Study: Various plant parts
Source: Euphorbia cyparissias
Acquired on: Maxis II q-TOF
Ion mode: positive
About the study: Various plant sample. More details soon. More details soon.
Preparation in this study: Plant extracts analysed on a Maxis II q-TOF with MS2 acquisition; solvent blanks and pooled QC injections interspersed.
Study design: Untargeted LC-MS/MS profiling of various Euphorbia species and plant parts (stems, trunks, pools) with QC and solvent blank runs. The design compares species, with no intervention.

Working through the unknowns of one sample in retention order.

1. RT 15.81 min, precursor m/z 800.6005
800.6118 [224] <precursor>; 201.1641 [262] <C15H21+>; 199.1527 [248]; 197.1349 [280]; 187.1476 [371] <C14H19+>; 185.1307 [387]; 175.1492 [641] <C13H19+>; 175.1118 [246] <C12H15O+>; 173.1351 [341]; 171.1242 [237]; 163.1441 [335]; 161.1338 [383]; 159.1166 [605] <C12H15+>; 151.1137 [274]; 147.1180 [534] <C11H15+>; 145.1016 [389] <C11H13+>; 143.0913 [392]; 135.1175 [469] <C10H15+>; 133.1018 [373] <C10H13+>; 125.0964 [999] <C8H13O+>; 121.1011 [433] <C9H13+>; 119.0882 [412]; 109.1012 [461] <C8H13+>; 107.0849 [676] <C8H11+>; 105.0718 [346]; 95.0871 [394]; 93.0710 [258] <C7H9+>; 81.0686 [254]
Annotation: Best ion formula, uncertain: C48H82NO8+. Estimated probability 0.51.

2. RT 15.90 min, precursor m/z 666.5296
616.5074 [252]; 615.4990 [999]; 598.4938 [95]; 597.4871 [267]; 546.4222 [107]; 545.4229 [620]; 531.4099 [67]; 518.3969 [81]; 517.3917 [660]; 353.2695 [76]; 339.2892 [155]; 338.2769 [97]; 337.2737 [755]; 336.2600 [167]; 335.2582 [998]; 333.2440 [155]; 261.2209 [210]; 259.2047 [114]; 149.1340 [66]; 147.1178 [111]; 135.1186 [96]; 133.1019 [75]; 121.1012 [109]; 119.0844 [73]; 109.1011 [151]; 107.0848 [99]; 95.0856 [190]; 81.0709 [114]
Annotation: Best ion formula, uncertain: C39H72NO7+.

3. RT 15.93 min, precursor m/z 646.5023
612.4733 [149]; 611.4697 [573] <C39H63O5+ (H2O + NH3 lost)>; 352.2575 [52]; 351.2530 [353] <C21H35O4+>; 349.2372 [61] <C21H33O4+>; 337.2751 [112] <C21H37O3+>; 336.2626 [123]; 335.2583 [999] <C21H35O3+>; 333.2445 [143]; 277.2159 [291] <C18H29O2+>; 261.2204 [88] <C18H29O+>; 259.2065 [177] <C18H27O+>; 241.1956 [50] <C18H25+>; 187.1483 [56] <C14H19+>; 179.1438 [109] <C12H19O+>; 171.1131 [55]; 161.1314 [56] <C12H17+>; 159.1177 [57] <C12H15+>; 149.1325 [79] <C11H17+>; 147.1169 [78] <C11H15+>; 145.1028 [46]; 135.1165 [89] <C10H15+>; 133.1010 [72] <C10H13+>; 121.1010 [92] <C9H13+>; 109.1012 [55] <C8H13+>; 95.0847 [83] <C7H11+>; 93.0707 [58] <C7H9+>; 81.0721 [63]
Annotation: Best ion formula, uncertain: C39H68NO6+.
